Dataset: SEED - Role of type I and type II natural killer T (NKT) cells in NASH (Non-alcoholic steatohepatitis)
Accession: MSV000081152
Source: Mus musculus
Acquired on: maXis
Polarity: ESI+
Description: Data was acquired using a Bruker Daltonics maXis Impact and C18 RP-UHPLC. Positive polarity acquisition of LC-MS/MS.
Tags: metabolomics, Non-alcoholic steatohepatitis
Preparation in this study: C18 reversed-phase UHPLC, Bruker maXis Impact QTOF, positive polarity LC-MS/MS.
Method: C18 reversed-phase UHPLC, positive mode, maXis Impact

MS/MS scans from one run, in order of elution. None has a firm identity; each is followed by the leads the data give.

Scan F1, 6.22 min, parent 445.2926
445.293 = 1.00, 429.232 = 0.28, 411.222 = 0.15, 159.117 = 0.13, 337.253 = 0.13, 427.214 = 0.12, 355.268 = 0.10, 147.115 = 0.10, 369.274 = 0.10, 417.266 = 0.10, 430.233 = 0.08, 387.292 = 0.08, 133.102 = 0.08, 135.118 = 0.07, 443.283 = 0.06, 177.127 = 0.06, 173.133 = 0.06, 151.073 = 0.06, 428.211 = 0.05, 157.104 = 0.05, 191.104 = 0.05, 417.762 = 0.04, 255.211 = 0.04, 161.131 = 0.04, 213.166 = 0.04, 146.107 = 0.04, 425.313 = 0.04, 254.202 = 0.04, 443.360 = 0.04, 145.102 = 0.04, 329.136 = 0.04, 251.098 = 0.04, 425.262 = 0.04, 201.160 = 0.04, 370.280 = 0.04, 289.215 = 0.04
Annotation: Best ion formula, uncertain: C25H42NaO5+.

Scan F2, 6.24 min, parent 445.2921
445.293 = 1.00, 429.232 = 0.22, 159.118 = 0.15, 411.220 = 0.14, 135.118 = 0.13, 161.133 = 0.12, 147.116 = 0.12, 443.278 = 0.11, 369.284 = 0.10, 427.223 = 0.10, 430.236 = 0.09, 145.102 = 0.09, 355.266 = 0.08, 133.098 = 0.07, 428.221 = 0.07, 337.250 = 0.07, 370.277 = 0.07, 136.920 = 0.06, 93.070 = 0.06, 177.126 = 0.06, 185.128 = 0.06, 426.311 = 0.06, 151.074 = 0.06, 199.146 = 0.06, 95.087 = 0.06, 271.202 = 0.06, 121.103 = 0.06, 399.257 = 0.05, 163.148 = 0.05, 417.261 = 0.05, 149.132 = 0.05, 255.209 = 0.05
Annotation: Best ion formula, uncertain: C25H42NaO5+. This scan alone may not settle the call.

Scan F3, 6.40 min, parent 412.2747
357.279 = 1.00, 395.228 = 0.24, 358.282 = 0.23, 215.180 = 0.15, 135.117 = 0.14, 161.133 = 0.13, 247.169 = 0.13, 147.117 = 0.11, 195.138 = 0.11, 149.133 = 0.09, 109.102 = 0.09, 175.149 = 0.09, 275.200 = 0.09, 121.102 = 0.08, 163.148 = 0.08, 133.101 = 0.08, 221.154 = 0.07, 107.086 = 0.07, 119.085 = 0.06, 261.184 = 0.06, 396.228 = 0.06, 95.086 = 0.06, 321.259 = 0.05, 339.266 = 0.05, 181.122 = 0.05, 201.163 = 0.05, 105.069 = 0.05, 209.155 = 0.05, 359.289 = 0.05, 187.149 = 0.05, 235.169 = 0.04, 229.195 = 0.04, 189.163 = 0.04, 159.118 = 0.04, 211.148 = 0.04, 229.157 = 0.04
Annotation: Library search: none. No confident formula. Small ions: 163.148 C12H19+, 161.133 C12H17+, 147.117 C11H15+, 135.117 C10H15+, 133.101 C10H13+, 121.102 C9H13+, 119.085 C9H11+, 107.086 C8H11+.

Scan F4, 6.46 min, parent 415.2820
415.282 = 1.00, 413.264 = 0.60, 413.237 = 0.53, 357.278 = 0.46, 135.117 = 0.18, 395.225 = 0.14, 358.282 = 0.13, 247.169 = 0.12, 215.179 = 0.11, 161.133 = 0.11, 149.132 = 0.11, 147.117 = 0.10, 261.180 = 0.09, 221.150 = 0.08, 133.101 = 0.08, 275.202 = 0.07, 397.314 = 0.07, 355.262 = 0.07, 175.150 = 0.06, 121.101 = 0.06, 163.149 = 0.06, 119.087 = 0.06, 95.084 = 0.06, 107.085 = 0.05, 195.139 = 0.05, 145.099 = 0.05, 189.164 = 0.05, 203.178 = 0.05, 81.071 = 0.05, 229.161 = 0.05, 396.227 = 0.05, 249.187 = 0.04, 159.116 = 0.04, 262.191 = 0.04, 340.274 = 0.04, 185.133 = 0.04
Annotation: Ion formula C24H40NaO4+; adduct and structure open.

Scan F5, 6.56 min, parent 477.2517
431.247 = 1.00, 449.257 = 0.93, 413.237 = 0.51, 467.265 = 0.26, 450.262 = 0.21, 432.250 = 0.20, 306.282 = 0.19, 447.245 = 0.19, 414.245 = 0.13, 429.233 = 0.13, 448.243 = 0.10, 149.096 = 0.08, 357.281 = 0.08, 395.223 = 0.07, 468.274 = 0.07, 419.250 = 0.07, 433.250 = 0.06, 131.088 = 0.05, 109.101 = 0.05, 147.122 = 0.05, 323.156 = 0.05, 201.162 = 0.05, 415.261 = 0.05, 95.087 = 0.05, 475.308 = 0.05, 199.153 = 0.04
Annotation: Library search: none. No confident formula. Precursor loses CO to 449.257, CH2O2 to 431.247, CH2O2 + H2O to 413.237. Small ions: 109.101 C8H13+.

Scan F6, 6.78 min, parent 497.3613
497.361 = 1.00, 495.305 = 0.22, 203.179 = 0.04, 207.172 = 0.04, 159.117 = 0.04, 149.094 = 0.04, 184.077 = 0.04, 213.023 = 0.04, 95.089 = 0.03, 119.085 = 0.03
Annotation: Best ion formula, uncertain: C30H50NaO4+. This scan alone may not settle the call.

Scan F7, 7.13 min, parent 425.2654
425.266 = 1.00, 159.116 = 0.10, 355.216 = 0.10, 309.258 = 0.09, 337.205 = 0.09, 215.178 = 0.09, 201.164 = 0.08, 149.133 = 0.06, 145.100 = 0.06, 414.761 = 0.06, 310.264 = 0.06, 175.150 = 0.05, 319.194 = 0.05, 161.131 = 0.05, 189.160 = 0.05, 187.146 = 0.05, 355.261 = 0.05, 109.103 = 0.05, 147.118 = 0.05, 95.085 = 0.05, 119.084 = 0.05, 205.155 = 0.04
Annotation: Best ion formula, uncertain: C25H38NaO4+.
Fragment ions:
  m/z 95.085 C7H11+
  m/z 147.118 C11H15+
  m/z 149.133 C11H17+
  m/z 201.164 C15H21+
  m/z 309.258 C23H33+
  m/z 355.261 C22H36NaO2+ loss of C3H2O2
  m/z 425.266 precursor

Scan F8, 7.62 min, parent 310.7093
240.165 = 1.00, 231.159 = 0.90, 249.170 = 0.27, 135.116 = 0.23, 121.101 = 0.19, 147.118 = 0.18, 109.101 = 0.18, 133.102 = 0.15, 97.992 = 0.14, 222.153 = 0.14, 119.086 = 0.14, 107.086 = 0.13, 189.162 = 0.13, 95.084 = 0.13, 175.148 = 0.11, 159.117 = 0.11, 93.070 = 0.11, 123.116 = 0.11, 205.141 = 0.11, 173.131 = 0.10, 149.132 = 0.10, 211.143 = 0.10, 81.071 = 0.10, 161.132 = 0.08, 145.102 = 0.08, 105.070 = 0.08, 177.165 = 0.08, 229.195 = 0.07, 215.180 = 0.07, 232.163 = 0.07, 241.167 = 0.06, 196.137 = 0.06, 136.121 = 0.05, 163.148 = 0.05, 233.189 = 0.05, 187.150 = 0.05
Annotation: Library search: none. No confident formula. Small ions: 109.101 C8H13+, 107.086 C8H11+, 105.070 C8H9+, 93.070 C7H9+.

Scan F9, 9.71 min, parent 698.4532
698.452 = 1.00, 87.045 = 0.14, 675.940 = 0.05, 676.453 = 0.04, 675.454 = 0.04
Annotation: Likely siloxane background ion. This scan alone may not settle the call.

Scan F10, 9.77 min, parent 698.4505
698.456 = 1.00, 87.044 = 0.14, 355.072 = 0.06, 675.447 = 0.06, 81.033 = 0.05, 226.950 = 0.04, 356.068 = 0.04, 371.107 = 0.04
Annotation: Likely siloxane background ion. This scan alone may not settle the call.

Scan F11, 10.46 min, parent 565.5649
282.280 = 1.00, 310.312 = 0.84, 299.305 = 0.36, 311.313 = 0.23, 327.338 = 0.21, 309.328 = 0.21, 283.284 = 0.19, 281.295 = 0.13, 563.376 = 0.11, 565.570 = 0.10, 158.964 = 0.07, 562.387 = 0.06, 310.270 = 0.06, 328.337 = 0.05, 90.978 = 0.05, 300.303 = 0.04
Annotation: Likely N-[2-(hexadecanoylamino)ethyl]octadecanamide, CCCCCCCCCCCCCCCCCC(=O)NCCNC(=O)CCCCCCCCCCCCCCC or a close isomer (C36H72N2O2, [M+H]+). Likely class: Fatty Acyls.
Chance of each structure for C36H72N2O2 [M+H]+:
  0.73 N-[2-(hexadecanoylamino)ethyl]octadecanamide, CCCCCCCCCCCCCCCCCC(=O)NCCNC(=O)CCCCCCCCCCCCCCC
  0.27 something else
Fragment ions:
  m/z 281.295 C18H37N2+
  m/z 282.280 C18H36NO+
  m/z 299.305 C18H39N2O+
  m/z 310.312 C20H40NO+
  m/z 327.338 C20H43N2O+
  m/z 565.570 precursor

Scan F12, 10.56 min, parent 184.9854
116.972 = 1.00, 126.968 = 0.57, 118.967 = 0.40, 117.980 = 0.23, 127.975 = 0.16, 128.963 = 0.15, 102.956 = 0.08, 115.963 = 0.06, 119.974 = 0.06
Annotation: Likely inorganic or metal-containing ion.

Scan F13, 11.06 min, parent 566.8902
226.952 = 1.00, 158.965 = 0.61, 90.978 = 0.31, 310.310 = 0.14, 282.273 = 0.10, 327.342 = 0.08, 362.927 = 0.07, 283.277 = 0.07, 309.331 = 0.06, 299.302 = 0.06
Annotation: Likely salt cluster ion: C8O8F12Na5+.

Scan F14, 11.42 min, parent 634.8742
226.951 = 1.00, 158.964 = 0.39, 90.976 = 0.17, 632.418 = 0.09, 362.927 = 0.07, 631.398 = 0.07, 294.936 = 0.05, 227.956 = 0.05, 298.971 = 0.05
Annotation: Likely inorganic or metal-containing ion.

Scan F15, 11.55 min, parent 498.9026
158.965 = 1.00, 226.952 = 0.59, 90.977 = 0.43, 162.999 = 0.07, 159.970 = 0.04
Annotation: Likely salt cluster ion: C7H3O10F6Na6+.

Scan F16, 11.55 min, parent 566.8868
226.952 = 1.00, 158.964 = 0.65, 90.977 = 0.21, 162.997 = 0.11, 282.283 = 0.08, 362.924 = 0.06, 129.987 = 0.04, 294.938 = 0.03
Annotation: Likely inorganic or metal-containing ion.
